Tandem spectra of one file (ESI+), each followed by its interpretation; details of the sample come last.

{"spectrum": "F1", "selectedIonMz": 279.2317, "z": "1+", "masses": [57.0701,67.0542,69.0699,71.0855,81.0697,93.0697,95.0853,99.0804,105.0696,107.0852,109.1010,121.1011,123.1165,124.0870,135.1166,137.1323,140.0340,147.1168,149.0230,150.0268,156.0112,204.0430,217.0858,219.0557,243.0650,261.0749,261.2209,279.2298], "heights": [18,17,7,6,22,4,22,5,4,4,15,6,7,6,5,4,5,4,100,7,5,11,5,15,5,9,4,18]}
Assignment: Ion formula C18H31O2+; adduct and structure open. Elutes at 416 s.

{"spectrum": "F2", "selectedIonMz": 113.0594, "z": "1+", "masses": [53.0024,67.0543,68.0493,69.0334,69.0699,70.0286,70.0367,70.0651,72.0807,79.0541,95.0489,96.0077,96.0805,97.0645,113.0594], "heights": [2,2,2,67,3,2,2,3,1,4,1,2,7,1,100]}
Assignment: Tentatively (Hydroxyethyl)methacrylate, C=C(C)C(=O)OCCO (C6H10O3, [M+H-H2O]+). Elutes at 416 s.
Fragment ions: 69.0334 C4H5O+ (C2H4O lost); 113.0594 C6H9O2+ (precursor)
Candidates for C6H10O3 [M+H-H2O]+, with the chance of each: (Hydroxyethyl)methacrylate, C=C(C)C(=O)OCCO 67%; none of these 33%

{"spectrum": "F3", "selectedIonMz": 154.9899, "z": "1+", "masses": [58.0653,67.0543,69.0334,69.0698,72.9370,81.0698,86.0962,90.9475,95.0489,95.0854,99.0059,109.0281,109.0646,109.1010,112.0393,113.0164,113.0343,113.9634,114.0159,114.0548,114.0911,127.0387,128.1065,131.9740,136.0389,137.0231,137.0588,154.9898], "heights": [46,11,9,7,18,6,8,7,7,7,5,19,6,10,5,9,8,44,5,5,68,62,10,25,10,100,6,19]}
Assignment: Probably not a sample metabolite as such: iron adduct ion, FeC4H7N2O+. A better scan would help confirm this. Elutes at 418 s.

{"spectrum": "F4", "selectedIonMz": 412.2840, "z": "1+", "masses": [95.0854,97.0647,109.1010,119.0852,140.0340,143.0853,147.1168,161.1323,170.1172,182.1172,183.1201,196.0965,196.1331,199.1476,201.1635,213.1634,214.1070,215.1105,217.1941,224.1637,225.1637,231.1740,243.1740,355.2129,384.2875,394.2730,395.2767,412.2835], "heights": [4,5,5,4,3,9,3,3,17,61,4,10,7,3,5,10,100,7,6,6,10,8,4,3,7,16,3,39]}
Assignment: Ion formula C26H38NO3+; adduct and structure open. Likely class: Prenol lipids. Elutes at 418 s.
Fragment ions: 95.0854 C7H11+; 97.0647 C6H9O+; 109.1010 C8H13+; 119.0852 C9H11+; 143.0853 C11H11+; 170.1172 C9H16NO2+; 182.1172 C10H16NO2+; 196.0965 C10H14NO3+; 196.1331 C11H18NO2+; 201.1635 C15H21+; 213.1634 C16H21+; 217.1941 C16H25+; 224.1637 C13H22NO2+; 225.1637 C17H21+; 231.1740 C16H23O+; 384.2875 C25H38NO2+ (CO lost); 394.2730 C26H36NO2+ (H2O lost); 412.2835 C26H38NO3+ (precursor)

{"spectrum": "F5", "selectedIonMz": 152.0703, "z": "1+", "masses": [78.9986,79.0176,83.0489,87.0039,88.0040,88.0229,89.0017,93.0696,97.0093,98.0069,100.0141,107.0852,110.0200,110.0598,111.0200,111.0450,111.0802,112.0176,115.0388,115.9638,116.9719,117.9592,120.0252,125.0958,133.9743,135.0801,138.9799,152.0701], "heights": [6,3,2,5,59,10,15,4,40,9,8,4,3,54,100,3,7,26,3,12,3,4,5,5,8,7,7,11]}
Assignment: Tentative composition C8H10NO2+. Some main peaks are unassigned, so the spectrum may be mixed. Elutes at 421 s.

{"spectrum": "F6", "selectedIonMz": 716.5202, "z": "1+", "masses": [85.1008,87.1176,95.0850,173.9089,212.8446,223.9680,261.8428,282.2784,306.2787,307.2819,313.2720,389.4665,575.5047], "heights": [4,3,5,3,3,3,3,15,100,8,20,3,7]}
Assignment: Tentatively LNAPE 16:0/N-18:2, CCCCCC=CCC=CCCCCCCCC(=O)NCCOP(=O)(O)OCC(O)COC(=O)CCCCCCCCCCCCCCC or a related isomer (C39H74NO8P, [M+H]+). Likely class: Glycerophospholipids. Elutes at 422 s.
Fragment ions: 95.0850 C7H11+; 282.2784 C18H36NO+; 306.2787 C20H36NO+; 313.2720 C19H37O3+; 575.5047 C37H67O4+
Candidates for C39H74NO8P [M+H]+, with the chance of each: LNAPE 16:0/N-18:2, CCCCCC=CCC=CCCCCCCCC(=O)NCCOP(=O)(O)OCC(O)COC(=O)CCCCCCCCCCCCCCC 57%; CCCCCC=CCC=CCCCCCCCC(=O)NCCOP(=O)(O)OCC(COCCCCCCCCCCCCCC)OC(C)=O 8%; CCCCCC=CCC=CCCCCCCCC(=O)NCCOP(=O)(O)OCC(COCCCCCCCCCCC(C)C)OC(=O)CC 4%; none of these 31%

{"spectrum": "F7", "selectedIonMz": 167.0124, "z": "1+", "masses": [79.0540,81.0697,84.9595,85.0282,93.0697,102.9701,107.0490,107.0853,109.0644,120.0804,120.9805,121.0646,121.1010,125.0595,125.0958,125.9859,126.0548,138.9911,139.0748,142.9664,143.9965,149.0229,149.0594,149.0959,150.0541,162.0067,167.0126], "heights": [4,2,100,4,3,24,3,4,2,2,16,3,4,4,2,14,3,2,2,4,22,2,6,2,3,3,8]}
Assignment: Likely inorganic or metal-containing ion. Elutes at 423 s.

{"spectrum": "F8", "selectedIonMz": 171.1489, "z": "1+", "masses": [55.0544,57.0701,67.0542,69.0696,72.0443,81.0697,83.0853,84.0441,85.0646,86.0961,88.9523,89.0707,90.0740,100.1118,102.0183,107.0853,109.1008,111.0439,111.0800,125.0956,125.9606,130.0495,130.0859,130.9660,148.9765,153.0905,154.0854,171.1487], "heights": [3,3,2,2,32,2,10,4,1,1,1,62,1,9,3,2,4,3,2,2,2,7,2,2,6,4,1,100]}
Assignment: Tentatively 3-Cyclohexyl-1,1-dimethylurea, CN(C)C(=O)NC1CCCCC1 (C9H18N2O, [M+H]+). Elutes at 423 s.
Fragment ions: 55.0544 C4H7+; 57.0701 C4H9+; 72.0443 C3H6NO+ (C6H13N lost); 83.0853 C6H11+ (C3H8N2O lost); 84.0441 C4H6NO+ (C5H13N lost); 89.0707 C3H9N2O+ (C6H10 lost); 100.1118 C6H14N+ (C3H5NO lost); 109.1008 C8H13+ (CH6N2O lost); 171.1487 C9H19N2O+ (precursor)
Candidates for C9H18N2O [M+H]+, with the chance of each: 3-Cyclohexyl-1,1-dimethylurea, CN(C)C(=O)NC1CCCCC1 62%; none of these 38%

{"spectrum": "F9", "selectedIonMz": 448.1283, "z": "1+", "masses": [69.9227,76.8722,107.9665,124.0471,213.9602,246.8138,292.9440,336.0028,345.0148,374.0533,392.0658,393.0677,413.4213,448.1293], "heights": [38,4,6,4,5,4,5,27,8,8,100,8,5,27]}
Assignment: Tentative composition C14H26NO15+. Possibly formed in the source. Elutes at 423 s.
Fragment ions: 336.0028 C6H10NO15+; 392.0658 C10H18NO15+ (C4H8 lost); 448.1293 C14H26NO15+ (precursor)

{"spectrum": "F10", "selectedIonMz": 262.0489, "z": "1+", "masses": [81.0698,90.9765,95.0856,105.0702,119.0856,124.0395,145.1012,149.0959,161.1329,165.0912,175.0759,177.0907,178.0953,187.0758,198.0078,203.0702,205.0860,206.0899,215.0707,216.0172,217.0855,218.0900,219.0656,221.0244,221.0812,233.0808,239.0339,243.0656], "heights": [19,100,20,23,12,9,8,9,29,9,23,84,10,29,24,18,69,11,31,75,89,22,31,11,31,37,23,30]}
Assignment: Probably not a sample metabolite as such: calcium adduct ion, CaC7H15N4O2Cl+. Elutes at 424 s.

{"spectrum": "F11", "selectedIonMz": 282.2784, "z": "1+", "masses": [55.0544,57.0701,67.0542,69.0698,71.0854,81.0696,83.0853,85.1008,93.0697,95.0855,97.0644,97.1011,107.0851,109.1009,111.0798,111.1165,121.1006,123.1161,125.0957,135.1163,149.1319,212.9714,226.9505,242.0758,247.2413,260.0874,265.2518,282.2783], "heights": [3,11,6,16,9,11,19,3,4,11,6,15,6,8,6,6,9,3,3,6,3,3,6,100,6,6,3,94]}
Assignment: Ion formula C18H36NO+; adduct and structure open. Elutes at 427 s.

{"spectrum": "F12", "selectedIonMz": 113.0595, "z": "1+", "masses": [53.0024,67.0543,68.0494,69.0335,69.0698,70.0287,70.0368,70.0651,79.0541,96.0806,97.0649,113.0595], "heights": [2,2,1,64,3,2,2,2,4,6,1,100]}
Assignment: Tentatively (Hydroxyethyl)methacrylate, C=C(C)C(=O)OCCO (C6H10O3, [M+H-H2O]+). Elutes at 427 s.
Fragment ions: 69.0335 C4H5O+ (C2H4O lost); 69.0698 C5H9+ (CO2 lost); 113.0595 C6H9O2+ (precursor)
Candidates for C6H10O3 [M+H-H2O]+, with the chance of each: (Hydroxyethyl)methacrylate, C=C(C)C(=O)OCCO 67%; none of these 33%

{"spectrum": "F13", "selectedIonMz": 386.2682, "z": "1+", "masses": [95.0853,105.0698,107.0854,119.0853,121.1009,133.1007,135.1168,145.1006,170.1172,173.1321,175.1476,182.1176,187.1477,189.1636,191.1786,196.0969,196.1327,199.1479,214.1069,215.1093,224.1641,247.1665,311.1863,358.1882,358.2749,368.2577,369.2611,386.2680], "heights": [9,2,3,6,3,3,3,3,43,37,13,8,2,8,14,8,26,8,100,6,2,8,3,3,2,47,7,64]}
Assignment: C24H36NO3+; most likely C24H35NO3 as [M+H]+. No structure assigned. Elutes at 428 s.
Fragment ions: 95.0853 C7H11+; 119.0853 C9H11+; 170.1172 C9H16NO2+; 173.1321 C13H17+; 175.1476 C13H19+; 182.1176 C10H16NO2+; 189.1636 C14H21+; 191.1786 C14H23+; 196.0969 C10H14NO3+; 196.1327 C11H18NO2+; 199.1479 C15H19+; 368.2577 C24H34NO2+ (H2O lost); 386.2680 C24H36NO3+ (precursor)

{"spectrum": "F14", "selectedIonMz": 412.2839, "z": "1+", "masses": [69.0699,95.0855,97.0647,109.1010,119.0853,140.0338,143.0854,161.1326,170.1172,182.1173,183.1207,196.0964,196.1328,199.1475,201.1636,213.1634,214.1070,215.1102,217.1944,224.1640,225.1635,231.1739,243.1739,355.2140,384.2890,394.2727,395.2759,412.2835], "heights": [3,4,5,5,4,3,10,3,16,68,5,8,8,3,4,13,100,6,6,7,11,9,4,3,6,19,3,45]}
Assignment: Ion formula C26H38NO3+; adduct and structure open. Likely class: Prenol lipids. Elutes at 429 s.
Fragment ions: 95.0855 C7H11+; 97.0647 C6H9O+; 109.1010 C8H13+; 119.0853 C9H11+; 143.0854 C11H11+; 170.1172 C9H16NO2+; 182.1173 C10H16NO2+; 196.0964 C10H14NO3+; 196.1328 C11H18NO2+; 201.1636 C15H21+; 213.1634 C16H21+; 217.1944 C16H25+; 224.1640 C13H22NO2+; 225.1635 C17H21+; 231.1739 C16H23O+; 384.2890 C25H38NO2+ (CO lost); 394.2727 C26H36NO2+ (H2O lost); 412.2835 C26H38NO3+ (precursor)

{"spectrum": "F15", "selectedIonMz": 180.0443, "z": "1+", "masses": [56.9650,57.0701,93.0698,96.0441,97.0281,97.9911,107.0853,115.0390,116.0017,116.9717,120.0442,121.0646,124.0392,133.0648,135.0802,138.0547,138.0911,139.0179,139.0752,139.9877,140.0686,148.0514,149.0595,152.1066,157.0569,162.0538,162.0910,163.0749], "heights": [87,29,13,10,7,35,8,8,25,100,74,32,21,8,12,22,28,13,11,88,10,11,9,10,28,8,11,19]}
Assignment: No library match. No formula scored well. Fragments with one fitting formula: 57.0701 C4H9+. Elutes at 430 s.

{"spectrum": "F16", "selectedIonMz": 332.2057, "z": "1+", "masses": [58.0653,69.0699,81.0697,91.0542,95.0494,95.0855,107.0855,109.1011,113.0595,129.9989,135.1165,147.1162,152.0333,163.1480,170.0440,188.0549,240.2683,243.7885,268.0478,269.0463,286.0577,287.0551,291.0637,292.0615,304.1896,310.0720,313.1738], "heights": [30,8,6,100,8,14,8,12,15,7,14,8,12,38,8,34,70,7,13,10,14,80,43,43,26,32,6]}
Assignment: Tentative composition C16H30NO6+. A better scan would help confirm this. Elutes at 431 s.

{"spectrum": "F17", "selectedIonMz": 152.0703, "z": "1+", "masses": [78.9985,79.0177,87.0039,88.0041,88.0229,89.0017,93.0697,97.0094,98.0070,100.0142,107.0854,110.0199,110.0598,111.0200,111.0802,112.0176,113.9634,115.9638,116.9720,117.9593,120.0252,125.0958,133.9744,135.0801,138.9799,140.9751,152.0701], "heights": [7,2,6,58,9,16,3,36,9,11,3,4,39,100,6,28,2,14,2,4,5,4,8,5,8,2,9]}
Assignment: Tentative composition C8H10NO2+. Some main peaks are unassigned, so the spectrum may be mixed. Elutes at 432 s.

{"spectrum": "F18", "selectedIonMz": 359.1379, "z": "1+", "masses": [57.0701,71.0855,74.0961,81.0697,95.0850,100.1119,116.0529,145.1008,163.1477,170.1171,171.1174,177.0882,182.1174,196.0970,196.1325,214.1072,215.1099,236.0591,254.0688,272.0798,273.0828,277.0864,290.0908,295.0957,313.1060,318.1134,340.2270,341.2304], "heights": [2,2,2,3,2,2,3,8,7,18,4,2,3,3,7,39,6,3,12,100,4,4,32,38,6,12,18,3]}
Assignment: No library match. No formula scored well. Fragments with one fitting formula: 170.1171 C9H16NO2+, 163.1477 C12H19+, 145.1008 C11H13+. Elutes at 433 s.

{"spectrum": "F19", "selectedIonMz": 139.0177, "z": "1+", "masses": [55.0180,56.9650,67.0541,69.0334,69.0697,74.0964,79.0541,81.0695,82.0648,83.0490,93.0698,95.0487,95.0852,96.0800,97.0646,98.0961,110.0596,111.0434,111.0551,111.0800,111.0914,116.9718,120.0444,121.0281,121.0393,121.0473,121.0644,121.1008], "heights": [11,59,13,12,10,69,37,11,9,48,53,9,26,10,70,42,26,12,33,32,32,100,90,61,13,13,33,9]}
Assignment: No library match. No formula scored well. Elutes at 433 s.

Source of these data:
Mass spectrometer: Q Exactive
Run type: pooled QC
Method: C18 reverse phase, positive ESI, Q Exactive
Project: Chemical and Genetic Fungal Diversity
